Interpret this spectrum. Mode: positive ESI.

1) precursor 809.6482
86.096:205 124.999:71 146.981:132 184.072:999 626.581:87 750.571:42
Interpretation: Probably SM 42:4;O2, C47H89N2O6P, as [M+H]+. This ion alone may not settle the call. Confidence 0.85. Retention 928 s.
Assigned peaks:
  86.096 C5H12N+
  124.999 C2H6O4P+
  184.072 C5H15NO4P+
  626.581 C42H76NO2+ (C5H14NO4P lost)

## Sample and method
Organism: Homo sapiens
Instrument: Orbitrap Fusion Lumos
Group: suite 1 material A
Extract: cold ethanol protein precipitation
Material: plasma (NIST RM 8231 suite)
Method: C18 HSS T3, positive mode
Title: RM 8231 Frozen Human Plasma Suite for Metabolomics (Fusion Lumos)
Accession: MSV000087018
